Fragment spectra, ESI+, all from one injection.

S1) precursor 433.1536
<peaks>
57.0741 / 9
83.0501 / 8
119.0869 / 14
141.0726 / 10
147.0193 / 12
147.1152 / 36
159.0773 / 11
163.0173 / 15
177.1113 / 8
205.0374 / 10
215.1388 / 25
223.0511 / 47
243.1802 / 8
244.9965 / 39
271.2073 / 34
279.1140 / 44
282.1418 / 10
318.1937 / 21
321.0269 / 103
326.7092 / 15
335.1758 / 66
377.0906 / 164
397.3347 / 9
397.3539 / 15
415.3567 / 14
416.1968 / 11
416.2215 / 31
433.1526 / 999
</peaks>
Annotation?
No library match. Formula: undetermined. Neutral losses: C4H8 to 377.0906, H3PO4 to 335.1758. RT 2.0 min.

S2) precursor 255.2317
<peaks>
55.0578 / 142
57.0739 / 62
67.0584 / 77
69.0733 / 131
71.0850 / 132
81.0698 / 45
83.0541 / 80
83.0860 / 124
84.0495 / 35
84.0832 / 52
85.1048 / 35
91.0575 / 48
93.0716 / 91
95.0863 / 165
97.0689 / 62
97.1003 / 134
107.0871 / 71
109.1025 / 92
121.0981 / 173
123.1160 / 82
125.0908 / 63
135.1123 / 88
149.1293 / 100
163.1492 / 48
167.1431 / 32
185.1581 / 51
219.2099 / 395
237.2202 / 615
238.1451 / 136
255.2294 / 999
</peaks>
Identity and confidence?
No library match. Formula candidates: C16H31O2+ 0.90. Assuming C16H31O2+: peaks explained: 237.2202 C16H29O+, 219.2099 C16H27+, 167.1431 C11H19O+, 123.1160 C9H15+, 97.1003 C7H13+, 95.0863 C7H11+, 83.0860 C6H11+, 81.0698 C6H9+, 71.0850 C5H11+. Neutral losses: 2 H2O to 219.2099. RT 2.1 min.

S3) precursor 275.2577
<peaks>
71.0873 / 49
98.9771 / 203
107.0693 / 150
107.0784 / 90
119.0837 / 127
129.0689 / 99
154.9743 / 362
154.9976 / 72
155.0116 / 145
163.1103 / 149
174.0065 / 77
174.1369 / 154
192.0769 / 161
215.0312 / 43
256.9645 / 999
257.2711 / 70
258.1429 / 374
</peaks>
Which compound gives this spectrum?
The ion is C16H35O3+. This ion alone may not settle the call. RT 1.9 min.

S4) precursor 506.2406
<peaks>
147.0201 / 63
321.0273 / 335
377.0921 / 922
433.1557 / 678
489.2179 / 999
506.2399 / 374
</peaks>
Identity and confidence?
Likely formula C23H38O7P2 ([M+NH4]+, ion C23H42NO7P2+). Confidence 0.81. RT 2.0 min.
Annotated peaks: 147.0201 C5H8O3P+ | 321.0273 C11H15O7P2+ | 377.0921 C15H23O7P2+ | 433.1557 C19H31O7P2+ (C4H11N lost) | 489.2179 C23H39O7P2+ (NH3 lost) | 506.2399 precursor
Chance of each structure for C23H38O7P2 [M+NH4]+: CC(C)(C)c1cc(C(C)(C)C)c(OP2OCC3(CO2)COP(=O)(O)OC3)c(C(C)(C)C)c1 (in silico) 0.18 | none of these 0.82

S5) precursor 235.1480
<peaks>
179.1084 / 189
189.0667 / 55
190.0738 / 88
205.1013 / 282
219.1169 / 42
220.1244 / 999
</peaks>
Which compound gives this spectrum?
Ion formula probably C18H19+. Confidence 0.70. RT 1.9 min.
Annotated peaks: 205.1013 C16H13+ (C2H6 lost) | 219.1169 C17H15+ (CH4 lost) | 220.1244 C17H16+•

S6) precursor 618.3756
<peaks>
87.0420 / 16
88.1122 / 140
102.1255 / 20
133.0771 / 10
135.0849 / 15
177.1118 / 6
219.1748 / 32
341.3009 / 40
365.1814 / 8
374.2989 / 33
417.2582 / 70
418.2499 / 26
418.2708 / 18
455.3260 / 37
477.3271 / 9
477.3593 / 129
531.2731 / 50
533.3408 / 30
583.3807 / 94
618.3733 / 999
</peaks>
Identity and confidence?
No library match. Formula: undetermined. Neutral losses: C2H8NO4P to 477.3593. Small ions: 88.1122 C5H14N+. RT 2.0 min.

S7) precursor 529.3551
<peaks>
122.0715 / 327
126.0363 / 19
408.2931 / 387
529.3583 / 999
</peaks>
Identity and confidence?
Likely formula C30H49N4O2S ([M]+, ion C30H49N4O2S+). Class: Diazines. Confidence 0.88. RT 2.0 min.
Annotated peaks: 122.0715 C6H8N3+ | 126.0363 C6H8NS+ | 408.2931 C24H42NO2S+ | 529.3583 precursor
Chance of each structure for C30H49N4O2S [M]+: CCCCCCCCC=CCCCCCCCC(=O)OCCc1sc[n+](Cc2cnc(C)nc2N)c1C (in silico) 0.14 | none of these 0.86

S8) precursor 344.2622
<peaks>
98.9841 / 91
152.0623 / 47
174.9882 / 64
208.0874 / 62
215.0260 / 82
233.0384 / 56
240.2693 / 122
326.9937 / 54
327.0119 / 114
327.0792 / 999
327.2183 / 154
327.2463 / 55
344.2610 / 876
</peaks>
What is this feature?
Ion formula probably C19H38NO2S+. Much of the strong signal is not assigned to this ion. RT 1.9 min.

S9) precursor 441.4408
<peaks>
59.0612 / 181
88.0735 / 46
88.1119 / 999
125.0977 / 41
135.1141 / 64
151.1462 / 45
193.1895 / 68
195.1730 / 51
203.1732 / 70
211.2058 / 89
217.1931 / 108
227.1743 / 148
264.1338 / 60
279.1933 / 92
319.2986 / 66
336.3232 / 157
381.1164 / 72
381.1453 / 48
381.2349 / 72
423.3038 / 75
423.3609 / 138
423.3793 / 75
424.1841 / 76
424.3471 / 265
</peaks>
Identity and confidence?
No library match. Formula candidates: C27H57N2O2+ 0.15. Small ions: 88.1119 C5H14N+, 59.0612 C2H7N2+. RT 1.9 min.

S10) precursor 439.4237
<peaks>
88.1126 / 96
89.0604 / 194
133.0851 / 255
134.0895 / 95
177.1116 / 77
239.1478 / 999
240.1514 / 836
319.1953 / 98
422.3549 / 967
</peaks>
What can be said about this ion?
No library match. Formula: undetermined. Small ions: 89.0604 C4H9O2+, 88.1126 C5H14N+. RT 2.0 min.

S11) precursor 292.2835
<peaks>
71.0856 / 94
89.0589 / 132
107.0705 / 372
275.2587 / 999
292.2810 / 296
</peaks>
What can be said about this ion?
Tentatively 2-(2-dodecoxyethoxy)ethanol, CCCCCCCCCCCCOCCOCCO or a related isomer (C16H34O3, [M+NH4]+). Class: Organooxygen compounds. Confidence 0.68. RT 2.0 min.
Annotated peaks: 71.0856 C5H11+ | 107.0705 C4H11O3+ | 275.2587 C16H35O3+ (NH3 lost)
Chance of each structure for C16H34O3 [M+NH4]+: 2-(2-dodecoxyethoxy)ethanol, CCCCCCCCCCCCOCCOCCO 0.68 | none of these 0.32

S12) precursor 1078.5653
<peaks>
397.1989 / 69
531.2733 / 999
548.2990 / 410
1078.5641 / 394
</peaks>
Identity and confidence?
Ion formula probably C66H80NO12+. This ion alone may not settle the call. Much of the strong signal is not assigned to this ion. RT 2.1 min.

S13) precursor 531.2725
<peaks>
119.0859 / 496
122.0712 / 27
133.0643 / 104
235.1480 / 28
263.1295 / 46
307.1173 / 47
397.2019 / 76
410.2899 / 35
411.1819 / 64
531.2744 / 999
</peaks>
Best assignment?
Ion formula probably C33H39O6+. This ion alone may not settle the call. Confidence 0.69. RT 2.1 min.
Annotated peaks: 119.0859 C9H11+ | 133.0643 C9H9O+ | 235.1480 C18H19+ | 263.1295 C15H19O4+ | 307.1173 C16H19O6+ | 397.2019 C24H29O5+ | 411.1819 C24H27O6+ | 531.2744 precursor

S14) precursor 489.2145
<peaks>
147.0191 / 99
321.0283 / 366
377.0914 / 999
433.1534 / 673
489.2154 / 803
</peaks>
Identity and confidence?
Ion formula probably C23H39O7P2+. This ion alone may not settle the call. Confidence 0.80. RT 2.0 min.
Annotated peaks: 321.0283 C11H15O7P2+ | 377.0914 C15H23O7P2+ | 433.1534 C19H31O7P2+ (C4H8 lost) | 489.2154 precursor

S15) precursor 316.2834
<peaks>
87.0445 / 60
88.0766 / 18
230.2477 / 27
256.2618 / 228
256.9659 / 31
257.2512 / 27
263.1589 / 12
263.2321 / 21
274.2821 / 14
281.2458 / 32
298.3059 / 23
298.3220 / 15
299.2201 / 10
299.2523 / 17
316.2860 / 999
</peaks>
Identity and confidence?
The ion is C18H38NO3+. This scan alone may not settle the call. Confidence 0.98. RT 2.0 min.
Annotated peaks: 87.0445 C4H7O2+ | 88.0766 C4H10NO+ | 230.2477 C14H32NO+ (C4H6O2 lost) | 256.2618 C16H34NO+ (C2H4O2 lost) | 281.2458 C18H33O2+ (H2O + NH3 lost) | 316.2860 precursor

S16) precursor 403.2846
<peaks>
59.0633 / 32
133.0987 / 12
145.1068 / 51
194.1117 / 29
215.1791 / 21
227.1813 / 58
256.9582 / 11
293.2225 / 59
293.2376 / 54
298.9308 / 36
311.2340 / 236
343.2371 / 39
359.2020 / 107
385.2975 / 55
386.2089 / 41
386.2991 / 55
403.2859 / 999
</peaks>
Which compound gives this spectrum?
Ion formula probably C25H39O4+. This scan alone may not settle the call. RT 2.1 min.

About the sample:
Run type: pooled QC
Method: positive mode QTOF
Title: Metabolomics Workbench ST000680 - GNPS - Functional genomics study on Non Alcoholic fatty liver disease (NAFLD) - part III
Repository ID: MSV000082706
